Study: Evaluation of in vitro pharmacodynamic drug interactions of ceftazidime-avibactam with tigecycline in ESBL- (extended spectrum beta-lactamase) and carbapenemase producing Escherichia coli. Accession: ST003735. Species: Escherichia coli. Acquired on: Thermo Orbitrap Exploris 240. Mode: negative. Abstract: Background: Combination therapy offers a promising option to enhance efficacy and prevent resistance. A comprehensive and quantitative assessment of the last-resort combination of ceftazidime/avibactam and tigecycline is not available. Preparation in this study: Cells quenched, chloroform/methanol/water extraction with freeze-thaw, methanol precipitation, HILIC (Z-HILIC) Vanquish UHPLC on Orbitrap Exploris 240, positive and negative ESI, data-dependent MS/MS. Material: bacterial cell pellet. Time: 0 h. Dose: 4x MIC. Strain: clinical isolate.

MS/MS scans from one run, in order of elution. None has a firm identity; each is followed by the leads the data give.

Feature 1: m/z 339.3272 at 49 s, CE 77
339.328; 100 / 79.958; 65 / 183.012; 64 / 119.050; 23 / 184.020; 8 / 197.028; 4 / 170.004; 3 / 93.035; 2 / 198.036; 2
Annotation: Ion formula probably C22H43O2-. The spectrum may be mixed.

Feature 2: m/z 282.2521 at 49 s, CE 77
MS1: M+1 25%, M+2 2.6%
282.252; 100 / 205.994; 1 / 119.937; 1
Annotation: Ion formula probably C18H33O2-. What was isolated is the M+1 isotope of that ion.

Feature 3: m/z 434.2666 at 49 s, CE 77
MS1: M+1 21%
374.246; 100 C21H32N3O3- (loss of C2H4O2) / 59.014; 9 C2H3O2- / 374.185; 3 / 312.787; 3 / 51.933; 2 / 197.929; 2
Annotation: Ion C23H36N3O5-, likely [M+CH3COO]- of C21H33N3O3; structure open. Class: Benzene and substituted derivatives. Estimated probability 0.78.
Chance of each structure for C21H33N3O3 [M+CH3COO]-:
  CC(C)(C)C(=O)Nc1cc(NC(=O)C(C)(C)C)cc(NC(=O)C(C)(C)C)c1 0.49
  N-[3,5-bis(3-methylbutanoylamino)phenyl]-3-methylbutanamide, CC(C)CC(=O)Nc1cc(NC(=O)CC(C)C)cc(NC(=O)CC(C)C)c1 0.04
  none of these 0.47

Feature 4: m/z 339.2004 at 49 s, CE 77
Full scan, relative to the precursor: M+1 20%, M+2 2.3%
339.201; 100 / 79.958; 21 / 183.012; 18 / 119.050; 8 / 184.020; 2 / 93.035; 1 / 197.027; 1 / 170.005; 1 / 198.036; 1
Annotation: Probably not a sample metabolite as such: calcium adduct ion, CaC13H35N2O3S-. Estimated probability 0.50.

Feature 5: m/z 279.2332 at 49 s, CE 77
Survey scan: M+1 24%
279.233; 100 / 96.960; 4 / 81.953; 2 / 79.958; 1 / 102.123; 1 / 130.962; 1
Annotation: Ion formula probably C18H31O2-.

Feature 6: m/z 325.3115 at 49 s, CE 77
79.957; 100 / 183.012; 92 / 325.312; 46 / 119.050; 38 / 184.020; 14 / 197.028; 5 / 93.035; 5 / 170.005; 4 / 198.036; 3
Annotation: Ion formula probably C21H41O2-. The spectrum may be mixed.

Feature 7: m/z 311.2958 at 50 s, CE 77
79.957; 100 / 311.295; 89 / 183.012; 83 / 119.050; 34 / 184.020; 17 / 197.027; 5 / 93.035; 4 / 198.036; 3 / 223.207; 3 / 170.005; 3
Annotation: Ion C20H39O2-, likely [M-H]- of C20H40O2; structure open. The spectrum may be mixed.

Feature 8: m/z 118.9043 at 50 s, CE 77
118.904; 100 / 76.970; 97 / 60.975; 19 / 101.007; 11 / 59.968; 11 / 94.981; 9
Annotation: Reads as inorganic or metal-containing ion. Estimated probability 0.80.

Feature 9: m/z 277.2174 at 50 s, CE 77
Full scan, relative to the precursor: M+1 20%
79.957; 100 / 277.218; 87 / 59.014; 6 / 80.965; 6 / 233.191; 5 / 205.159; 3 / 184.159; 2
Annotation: Ion C18H29O2-, likely [M-H]- of C18H30O2; structure open.

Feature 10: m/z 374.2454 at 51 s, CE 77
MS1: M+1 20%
374.246; 100 C21H32N3O3- precursor / 290.188; 2 C16H24N3O2- (loss of C5H8O) / 232.108; 2 / 289.180; 1 / 316.166; 1 C17H22N3O3- (loss of C4H10) / 64.019; 1 C4H2N-
Annotation: [M-H]- of C21H33N3O3; best candidate, uncertain: CC(C)(C)C(=O)Nc1cc(NC(=O)C(C)(C)C)cc(NC(=O)C(C)(C)C)c1. Class: Benzene and substituted derivatives. Estimated probability 0.55.
Chance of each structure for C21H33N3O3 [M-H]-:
  CC(C)(C)C(=O)Nc1cc(NC(=O)C(C)(C)C)cc(NC(=O)C(C)(C)C)c1 0.55
  none of these 0.45

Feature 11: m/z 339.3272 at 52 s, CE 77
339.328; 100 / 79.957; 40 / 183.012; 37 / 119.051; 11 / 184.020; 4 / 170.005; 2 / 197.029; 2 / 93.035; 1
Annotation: Ion formula probably C22H43O2-. The spectrum may be mixed.

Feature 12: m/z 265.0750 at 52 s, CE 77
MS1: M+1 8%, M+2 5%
59.014; 100 C2H3O2- / 96.960; 67 HO4S- (loss of C10H16O2) / 79.958; 27 / 164.084; 9 / 107.864; 7 / 221.155; 6 / 78.959; 6 / 153.166; 5 / 153.182; 5
Annotation: Ion formula probably C10H17O6S-. Estimated probability 0.72.

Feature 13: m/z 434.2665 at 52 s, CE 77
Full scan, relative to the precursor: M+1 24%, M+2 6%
374.245; 100 C21H32N3O3- (loss of C2H4O2) / 134.083; 14 C5H12NO3- / 169.948; 13 / 221.863; 12 / 427.018; 12
Annotation: Ion formula probably C23H36N3O5-. Estimated probability 0.62.

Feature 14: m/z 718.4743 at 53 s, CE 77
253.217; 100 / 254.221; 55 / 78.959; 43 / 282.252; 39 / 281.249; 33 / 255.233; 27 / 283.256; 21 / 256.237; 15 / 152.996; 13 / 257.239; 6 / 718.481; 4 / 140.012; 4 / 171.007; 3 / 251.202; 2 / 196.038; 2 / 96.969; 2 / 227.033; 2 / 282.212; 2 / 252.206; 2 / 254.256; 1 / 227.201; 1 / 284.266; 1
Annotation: Ion formula probably C38H70O10P-.

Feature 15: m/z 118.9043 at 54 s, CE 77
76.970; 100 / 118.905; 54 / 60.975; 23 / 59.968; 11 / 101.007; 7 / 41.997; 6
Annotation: Reads as inorganic or metal-containing ion. Estimated probability 0.80.

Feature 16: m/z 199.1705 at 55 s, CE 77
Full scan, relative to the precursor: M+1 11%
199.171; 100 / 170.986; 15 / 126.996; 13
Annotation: Ion formula probably C12H23O2-.

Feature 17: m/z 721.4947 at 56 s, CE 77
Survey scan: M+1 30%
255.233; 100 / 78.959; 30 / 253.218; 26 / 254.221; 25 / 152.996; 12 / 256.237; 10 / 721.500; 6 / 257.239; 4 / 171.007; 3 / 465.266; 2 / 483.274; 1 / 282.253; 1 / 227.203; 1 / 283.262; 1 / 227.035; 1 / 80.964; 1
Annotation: Ion formula probably C38H72O10P-.

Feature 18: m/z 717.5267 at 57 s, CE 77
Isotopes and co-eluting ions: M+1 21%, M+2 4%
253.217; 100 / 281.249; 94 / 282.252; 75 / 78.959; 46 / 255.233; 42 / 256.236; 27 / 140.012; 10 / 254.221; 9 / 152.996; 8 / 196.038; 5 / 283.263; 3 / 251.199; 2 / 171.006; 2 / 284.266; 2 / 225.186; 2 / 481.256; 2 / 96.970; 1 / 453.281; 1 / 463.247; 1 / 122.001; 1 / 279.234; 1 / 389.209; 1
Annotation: A weak lead: PE 34:1, C39H76NO8P, [M-H]-. What was isolated is the M+1 isotope of that ion. Estimated probability 0.51.

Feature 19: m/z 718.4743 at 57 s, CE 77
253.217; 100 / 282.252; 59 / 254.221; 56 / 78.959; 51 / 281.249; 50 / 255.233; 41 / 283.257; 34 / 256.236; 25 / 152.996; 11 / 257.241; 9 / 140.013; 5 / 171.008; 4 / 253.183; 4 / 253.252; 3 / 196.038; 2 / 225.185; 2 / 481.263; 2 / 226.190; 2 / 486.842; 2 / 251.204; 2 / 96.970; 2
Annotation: Ion formula probably C38H70O10P-. The spectrum may be mixed.

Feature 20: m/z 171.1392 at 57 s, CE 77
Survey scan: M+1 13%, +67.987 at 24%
171.139; 100 C10H19O2- precursor / 127.113; 12 C8H15O- (loss of C2H4O) / 65.954; 9
Annotation: Ion C10H19O2-, likely [M-H]- of C10H20O2; structure open. This scan alone may not settle the call. Estimated probability 0.77.
Chance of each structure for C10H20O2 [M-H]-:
  2-Ethylhexyl acetate, CCCCC(CC)COC(C)=O 0.10
  none of these 0.90

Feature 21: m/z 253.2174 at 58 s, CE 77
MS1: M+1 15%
253.218; 100 C16H29O2- precursor / 209.154; 6 C13H21O2- (loss of C3H8) / 179.166; 1
Annotation: Ion C16H29O2-, likely [M-H]- of C16H30O2; structure open. This scan alone may not settle the call. Estimated probability 0.73.

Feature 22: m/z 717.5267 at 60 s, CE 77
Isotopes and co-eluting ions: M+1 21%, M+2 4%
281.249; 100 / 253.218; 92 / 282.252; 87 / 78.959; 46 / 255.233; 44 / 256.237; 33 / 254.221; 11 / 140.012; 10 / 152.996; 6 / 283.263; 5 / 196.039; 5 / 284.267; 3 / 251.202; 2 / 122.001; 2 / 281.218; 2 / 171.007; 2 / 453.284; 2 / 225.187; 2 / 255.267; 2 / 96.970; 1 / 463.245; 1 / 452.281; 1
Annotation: A weak lead: PE 34:1, C39H76NO8P, [M-H]-. What was isolated is the M+1 isotope of that ion. Estimated probability 0.51.
